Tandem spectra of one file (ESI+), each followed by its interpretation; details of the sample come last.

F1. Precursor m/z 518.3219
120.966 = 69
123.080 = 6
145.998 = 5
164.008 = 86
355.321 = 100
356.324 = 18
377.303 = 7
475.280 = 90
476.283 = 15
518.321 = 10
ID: C24H50NNaO7P+; most likely C24H50NO7P as [M+Na]+. No structure assigned. Likely class: Glycerophospholipids. Observed at 7.7 min.

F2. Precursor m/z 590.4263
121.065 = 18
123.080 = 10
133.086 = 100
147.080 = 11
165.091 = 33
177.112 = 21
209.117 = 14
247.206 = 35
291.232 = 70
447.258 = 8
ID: Tentatively CCCCCCCCCc1ccc(OCCOCCOCCOCCOCCOCCOCCOCCO)cc1 or a related isomer (C31H56O9, [M+NH4]+). Observed at 7.8 min.
Ranked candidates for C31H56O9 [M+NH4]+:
- CCCCCCCCCc1ccc(OCCOCCOCCOCCOCCOCCOCCOCCO)cc1, p=32%
- CCCCCCC(C)(C)c1ccc(OCCOCCOCCOCCOCCOCCOCCOCCO)cc1, p=6%
- CCC(C)CCC(CC)c1ccc(OCCOCCOCCOCCOCCOCCOCCOCCO)cc1, p=4%
- CCCCC(CCCC)c1ccc(OCCOCCOCCOCCOCCOCCOCCOCCO)cc1, p=4%
- CCCCCC(C)(CC)c1ccc(OCCOCCOCCOCCOCCOCCOCCOCCO)cc1, p=3%
- not listed, p=51%

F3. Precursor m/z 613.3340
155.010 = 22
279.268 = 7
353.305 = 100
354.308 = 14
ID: Likely the lipid LPI 19:1 (C28H53O12P, [M+H]+). Observed at 7.8 min.

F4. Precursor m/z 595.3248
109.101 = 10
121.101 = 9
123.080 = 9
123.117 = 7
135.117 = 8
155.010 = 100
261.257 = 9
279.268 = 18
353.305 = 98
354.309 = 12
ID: A weak lead: LPI 19:1, C28H53O12P, [M+H-H2O]+. Observed at 7.8 min.

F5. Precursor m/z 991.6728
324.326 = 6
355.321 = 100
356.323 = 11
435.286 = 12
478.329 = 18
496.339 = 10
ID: A weak lead: LPE 19:0, C24H50NO7P, [2M+H]+. This ion alone may not settle the call. Observed at 7.8 min.

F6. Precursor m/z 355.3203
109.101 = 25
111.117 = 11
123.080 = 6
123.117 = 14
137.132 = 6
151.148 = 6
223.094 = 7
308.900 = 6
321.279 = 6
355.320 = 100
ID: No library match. Ranked ion formulas (unconfirmed): C22H43O3+ (score 0.52, explains 77%). Low-mass fragments fit 123.117 C9H15+, 111.117 C8H15+, 109.101 C8H13+. Observed at 8.0 min.

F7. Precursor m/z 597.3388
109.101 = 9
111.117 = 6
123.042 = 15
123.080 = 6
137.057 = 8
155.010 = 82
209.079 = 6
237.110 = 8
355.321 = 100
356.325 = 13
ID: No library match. Ranked ion formulas (unconfirmed): C33H50NaO8+ (score 0.15, explains 94%). Low-mass fragments fit 111.117 C8H15+, 109.101 C8H13+. Observed at 8.1 min.

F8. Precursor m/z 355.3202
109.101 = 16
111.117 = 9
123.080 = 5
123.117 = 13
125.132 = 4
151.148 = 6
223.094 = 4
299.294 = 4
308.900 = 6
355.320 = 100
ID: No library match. Ranked ion formulas (unconfirmed): C22H43O3+ (score 0.27, explains 66%). Low-mass fragments fit 123.117 C9H15+, 111.117 C8H15+, 109.101 C8H13+. Observed at 8.1 min.

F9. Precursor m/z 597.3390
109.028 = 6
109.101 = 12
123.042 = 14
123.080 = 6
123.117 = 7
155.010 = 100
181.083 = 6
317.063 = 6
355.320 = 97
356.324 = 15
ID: A weak lead: LPI 19:0, C28H55O12P, [M+H-H2O]+. This ion alone may not settle the call. Observed at 8.2 min.

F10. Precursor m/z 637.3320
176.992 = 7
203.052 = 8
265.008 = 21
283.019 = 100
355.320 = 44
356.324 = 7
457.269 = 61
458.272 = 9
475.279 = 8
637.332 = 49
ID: C28H55NaO12P+; most likely C28H55O12P as [M+Na]+. No structure assigned. Likely class: Glycerophospholipids. Observed at 8.2 min.

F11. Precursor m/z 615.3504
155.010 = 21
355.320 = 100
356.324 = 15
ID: A weak lead: LPI 19:0, C28H55O12P, [M+H]+. Observed at 8.3 min.

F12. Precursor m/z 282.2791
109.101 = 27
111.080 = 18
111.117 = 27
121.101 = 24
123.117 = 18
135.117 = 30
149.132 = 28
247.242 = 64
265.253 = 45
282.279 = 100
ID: A weak lead: FA 18:1 amide, C18H35NO, [M+H]+. Observed at 8.3 min.

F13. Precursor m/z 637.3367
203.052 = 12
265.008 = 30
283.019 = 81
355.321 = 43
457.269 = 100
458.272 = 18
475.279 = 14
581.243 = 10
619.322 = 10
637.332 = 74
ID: C28H55NaO12P+; most likely C28H55O12P as [M+Na]+. No structure assigned. Likely class: Glycerophospholipids. Observed at 8.3 min.

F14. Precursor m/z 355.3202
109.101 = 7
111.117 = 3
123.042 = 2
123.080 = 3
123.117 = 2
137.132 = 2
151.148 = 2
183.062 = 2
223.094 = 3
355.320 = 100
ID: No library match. No formula scored well. Low-mass fragments fit 123.117 C9H15+, 111.117 C8H15+, 109.101 C8H13+. Observed at 8.3 min.

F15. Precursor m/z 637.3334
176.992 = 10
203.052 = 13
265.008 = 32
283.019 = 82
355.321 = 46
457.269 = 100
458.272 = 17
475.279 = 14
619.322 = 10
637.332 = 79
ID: C28H55NaO12P+; most likely C28H55O12P as [M+Na]+. No structure assigned. Likely class: Glycerophospholipids. Observed at 8.3 min.

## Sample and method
Source: Streptomyces sp.
Acquired on: Q Exactive
Run details: material: culture extract; extract: methanol; medium: ISP-2 agar; method: C18 reversed phase, positive mode DDA, Q Exactive; time: 14 days
Project: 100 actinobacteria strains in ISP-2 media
